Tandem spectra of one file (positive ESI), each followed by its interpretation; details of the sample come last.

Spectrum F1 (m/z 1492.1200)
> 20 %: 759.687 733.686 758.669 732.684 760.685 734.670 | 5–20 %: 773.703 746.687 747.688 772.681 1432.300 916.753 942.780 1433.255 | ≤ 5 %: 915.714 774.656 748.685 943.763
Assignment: Best ion formula, uncertain: C82H161N2O16P2+. Another ion of the same compound would help confirm this. Some main peaks are unassigned, so the spectrum may be mixed. tR 54.0 min.

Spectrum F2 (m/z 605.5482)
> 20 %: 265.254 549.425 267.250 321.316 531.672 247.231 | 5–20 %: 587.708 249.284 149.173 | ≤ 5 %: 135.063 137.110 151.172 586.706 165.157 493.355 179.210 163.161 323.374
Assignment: Best ion formula, uncertain: C39H73O4+. tR 54.1 min.

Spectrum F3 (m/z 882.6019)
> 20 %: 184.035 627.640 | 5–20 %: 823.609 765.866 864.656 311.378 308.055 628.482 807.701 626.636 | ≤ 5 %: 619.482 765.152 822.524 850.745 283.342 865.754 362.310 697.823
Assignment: Best ion formula, uncertain: C52H85NO8P+. This scan alone may not settle the call. Confidence 0.72. tR 54.1 min.
Peak assignments: m/z 184.035 C4H11NO5P+ | m/z 308.055 C17H10NO5+ | m/z 619.482 C38H68O4P+

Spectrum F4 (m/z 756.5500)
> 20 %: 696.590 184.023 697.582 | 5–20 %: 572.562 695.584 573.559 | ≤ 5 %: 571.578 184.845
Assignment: Best ion formula, uncertain: C42H79NO8P+. This scan alone may not settle the call. tR 54.3 min.

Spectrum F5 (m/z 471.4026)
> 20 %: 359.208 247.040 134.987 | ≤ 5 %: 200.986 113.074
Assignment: Best ion formula, uncertain: C28H55O5+. This scan alone may not settle the call. Some main peaks are unassigned, so the spectrum may be mixed. tR 54.4 min.

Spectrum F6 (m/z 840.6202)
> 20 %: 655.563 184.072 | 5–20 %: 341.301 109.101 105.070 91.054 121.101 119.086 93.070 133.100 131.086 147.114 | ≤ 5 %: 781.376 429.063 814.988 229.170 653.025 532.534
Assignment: Fragments with one fitting formula: 131.086 C10H11+, 121.101 C9H13+, 119.086 C9H11+, 109.101 C8H13+, 105.070 C8H9+, 93.070 C7H9+. tR 54.7 min.

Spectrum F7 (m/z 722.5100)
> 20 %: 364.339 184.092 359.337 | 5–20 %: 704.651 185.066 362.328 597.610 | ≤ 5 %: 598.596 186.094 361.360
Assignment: Composition C41H73NO7P+; not identified further. This scan alone may not settle the call. Some main peaks are unassigned, so the spectrum may be mixed. tR 54.8 min.

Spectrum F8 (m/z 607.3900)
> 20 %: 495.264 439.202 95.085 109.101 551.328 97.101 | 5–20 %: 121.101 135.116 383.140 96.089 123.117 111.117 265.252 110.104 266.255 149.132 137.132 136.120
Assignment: C38H56O4P+; most likely C38H55O4P as [M+H]+. No structure assigned. Confidence 0.80. tR 55.4 min.
Ranked candidates for C38H55O4P [M+H]+: CC(C)(C)c1ccc(OP(=O)(Oc2ccc(C(C)(C)C)cc2C(C)(C)C)Oc2ccc(C(C)(C)C)cc2C(C)(C)C)cc1 (in silico) 0.15 | (2-tert-butylphenyl) bis(2,4-ditert-butylphenyl) phosphate, CC(C)(C)c1ccc(OP(=O)(Oc2ccccc2C(C)(C)C)Oc2ccc(C(C)(C)C)cc2C(C)(C)C)c(C(C)(C)C)c1 0.06 | other 0.79
Peak assignments: m/z 95.085 C7H11+ | m/z 97.101 C7H13+ | m/z 109.101 C8H13+ | m/z 111.117 C8H15+ | m/z 121.101 C9H13+ | m/z 123.117 C9H15+ | m/z 135.116 C10H15+ | m/z 137.132 C10H17+ | m/z 149.132 C11H17+ | m/z 265.252 C18H33O+ | m/z 383.140 C22H24O4P+ | m/z 439.202 C26H32O4P+ | m/z 495.264 C30H40O4P+ | m/z 551.328 C34H48O4P+ loss of C4H8

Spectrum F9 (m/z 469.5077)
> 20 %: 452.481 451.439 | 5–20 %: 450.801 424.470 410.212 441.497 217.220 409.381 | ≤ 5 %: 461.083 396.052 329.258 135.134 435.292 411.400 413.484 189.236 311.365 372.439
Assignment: Best ion formula, uncertain: C30H65N2O+. Confidence 0.55. tR 56.1 min.
Peak assignments: m/z 452.481 C30H62NO+ loss of NH3

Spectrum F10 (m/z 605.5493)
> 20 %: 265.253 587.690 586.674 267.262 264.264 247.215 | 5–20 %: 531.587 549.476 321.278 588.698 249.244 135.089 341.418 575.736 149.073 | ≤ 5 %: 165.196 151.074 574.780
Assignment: Best ion formula, uncertain: C39H73O4+. tR 56.2 min.

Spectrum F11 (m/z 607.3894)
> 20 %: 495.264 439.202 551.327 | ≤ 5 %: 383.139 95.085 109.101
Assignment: C38H56O4P+; most likely C38H55O4P as [M+H]+. No structure assigned. Confidence 0.88. tR 56.4 min.
Ranked candidates for C38H55O4P [M+H]+: CC(C)(C)c1ccc(OP(=O)(Oc2ccc(C(C)(C)C)cc2C(C)(C)C)Oc2ccc(C(C)(C)C)cc2C(C)(C)C)cc1 (in silico) 0.16 | (2-tert-butylphenyl) bis(2,4-ditert-butylphenyl) phosphate, CC(C)(C)c1ccc(OP(=O)(Oc2ccccc2C(C)(C)C)Oc2ccc(C(C)(C)C)cc2C(C)(C)C)c(C(C)(C)C)c1 0.04 | other 0.80
Peak assignments: m/z 439.202 C26H32O4P+ | m/z 495.264 C30H40O4P+ | m/z 551.327 C34H48O4P+ loss of C4H8

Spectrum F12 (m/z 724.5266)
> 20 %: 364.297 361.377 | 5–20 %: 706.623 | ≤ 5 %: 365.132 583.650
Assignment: Composition C41H75NO7P+; not identified further. This scan alone may not settle the call. Confidence 0.98. tR 56.5 min.

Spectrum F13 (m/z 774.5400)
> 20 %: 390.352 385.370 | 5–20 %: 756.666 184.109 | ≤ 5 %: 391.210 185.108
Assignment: Composition C45H77NO7P+; not identified further. This scan alone may not settle the call. tR 56.8 min.

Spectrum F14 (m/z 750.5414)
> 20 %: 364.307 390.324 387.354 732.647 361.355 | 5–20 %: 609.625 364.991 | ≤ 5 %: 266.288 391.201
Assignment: Composition C43H77NO7P+; not identified further. This scan alone may not settle the call. tR 57.1 min.

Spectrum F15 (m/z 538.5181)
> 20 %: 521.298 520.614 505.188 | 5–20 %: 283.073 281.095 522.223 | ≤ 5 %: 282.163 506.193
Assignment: Best ion formula, uncertain: C34H68NO3+. This scan alone may not settle the call. tR 57.3 min.

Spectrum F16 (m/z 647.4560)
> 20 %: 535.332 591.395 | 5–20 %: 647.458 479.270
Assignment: Likely Irgafos 168, CC(C)(C)c1ccc(OP(Oc2ccc(C(C)(C)C)cc2C(C)(C)C)Oc2ccc(C(C)(C)C)cc2C(C)(C)C)c(C(C)(C)C)c1 or a close isomer (C42H63O3P, [M+H]+). Likely class: Benzene and substituted derivatives. Confidence 0.72. tR 57.4 min.
Ranked candidates for C42H63O3P [M+H]+: Irgafos 168, CC(C)(C)c1ccc(OP(Oc2ccc(C(C)(C)C)cc2C(C)(C)C)Oc2ccc(C(C)(C)C)cc2C(C)(C)C)c(C(C)(C)C)c1 0.41 | other 0.59
Peak assignments: m/z 479.270 C30H40O3P+ | m/z 535.332 C34H48O3P+ | m/z 591.395 C38H56O3P+ loss of C4H8 | m/z 647.458 C42H64O3P+ (precursor)

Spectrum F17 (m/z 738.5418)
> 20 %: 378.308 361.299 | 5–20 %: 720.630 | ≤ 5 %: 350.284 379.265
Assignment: Composition C42H77NO7P+; not identified further. This scan alone may not settle the call. tR 57.6 min.

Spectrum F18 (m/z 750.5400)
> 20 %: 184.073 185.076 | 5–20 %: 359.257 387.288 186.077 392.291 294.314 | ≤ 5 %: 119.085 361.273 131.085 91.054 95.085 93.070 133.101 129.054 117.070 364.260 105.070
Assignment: Best ion formula, uncertain: C43H77NO7P+. Likely class: Glycerophospholipids. Confidence 0.82. tR 58.1 min.
Peak assignments: m/z 184.073 C5H15NO4P+ | m/z 294.314 C20H40N+ | m/z 359.257 C23H35O3+ | m/z 387.288 C25H39O3+

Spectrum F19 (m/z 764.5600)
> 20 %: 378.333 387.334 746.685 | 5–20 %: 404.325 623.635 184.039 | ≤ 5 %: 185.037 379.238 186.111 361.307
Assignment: Best ion formula, uncertain: C44H79NO7P+. This scan alone may not settle the call. Some main peaks are unassigned, so the spectrum may be mixed. tR 58.3 min.

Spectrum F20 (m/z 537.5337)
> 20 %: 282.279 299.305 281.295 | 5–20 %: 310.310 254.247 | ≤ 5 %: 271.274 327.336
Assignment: C34H69N2O2+; most likely C34H68N2O2 as [M+H]+. No structure assigned. Likely class: Fatty Acyls. Confidence 0.99. tR 58.3 min.
Ranked candidates for C34H68N2O2 [M+H]+: N-[2-(hexadecanoylamino)ethyl]hexadecanamide, CCCCCCCCCCCCCCCC(=O)NCCNC(=O)CCCCCCCCCCCCCCC 0.30 | CCCCCCCCCCCCCCCCCC(=O)NCCNC(=O)CCCCCCCCCCCCC (in silico) 0.04 | other 0.66
Peak assignments: m/z 254.247 C16H32NO+ | m/z 281.295 C18H37N2+ | m/z 282.279 C18H36NO+ | m/z 299.305 C18H39N2O+ | m/z 310.310 C20H40NO+

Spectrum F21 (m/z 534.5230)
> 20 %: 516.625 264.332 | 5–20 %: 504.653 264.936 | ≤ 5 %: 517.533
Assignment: Composition C35H68NO2+; not identified further. This scan alone may not settle the call. Some main peaks are unassigned, so the spectrum may be mixed. tR 58.4 min.

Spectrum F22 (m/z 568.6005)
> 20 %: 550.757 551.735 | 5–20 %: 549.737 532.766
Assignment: Composition C37H78NO2+; not identified further. This scan alone may not settle the call. tR 58.5 min.

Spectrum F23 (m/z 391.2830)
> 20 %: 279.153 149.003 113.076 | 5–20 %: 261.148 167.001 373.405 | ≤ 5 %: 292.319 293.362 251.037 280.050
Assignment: Best ion formula, uncertain: C24H39O4+. This scan alone may not settle the call. Some main peaks are unassigned, so the spectrum may be mixed. tR 58.5 min.

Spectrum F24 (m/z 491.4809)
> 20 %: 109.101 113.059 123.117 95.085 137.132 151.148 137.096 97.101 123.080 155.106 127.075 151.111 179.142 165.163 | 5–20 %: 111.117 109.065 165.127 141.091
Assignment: Best ion formula, uncertain: C33H63O2+. Confidence 0.79. tR 58.7 min.
Peak assignments: m/z 95.085 C7H11+ | m/z 97.101 C7H13+ | m/z 109.065 C7H9O+ | m/z 109.101 C8H13+ | m/z 111.117 C8H15+ | m/z 113.059 C6H9O2+ | m/z 123.080 C8H11O+ | m/z 123.117 C9H15+ | m/z 127.075 C7H11O2+ | m/z 137.096 C9H13O+ | m/z 137.132 C10H17+ | m/z 141.091 C8H13O2+ | m/z 151.111 C10H15O+ | m/z 151.148 C11H19+ | m/z 155.106 C9H15O2+ | m/z 165.127 C11H17O+ | m/z 165.163 C12H21+ | m/z 179.142 C12H19O+

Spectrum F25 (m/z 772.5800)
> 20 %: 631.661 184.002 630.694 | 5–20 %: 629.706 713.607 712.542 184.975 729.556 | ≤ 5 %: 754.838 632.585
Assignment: Best ion formula, uncertain: C43H83NO8P+. This scan alone may not settle the call. Some main peaks are unassigned, so the spectrum may be mixed. tR 58.8 min.

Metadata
Organism or sample type: Homo sapiens
MS platform: LTQ Orbitrap Velos
Study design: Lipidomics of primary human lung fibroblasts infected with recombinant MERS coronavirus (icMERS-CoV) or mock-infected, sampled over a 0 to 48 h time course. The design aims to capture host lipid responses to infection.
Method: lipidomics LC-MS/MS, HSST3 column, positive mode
Material: primary lung fibroblasts
Time: 24 h
Treatment: icMERS-CoV infection
Title: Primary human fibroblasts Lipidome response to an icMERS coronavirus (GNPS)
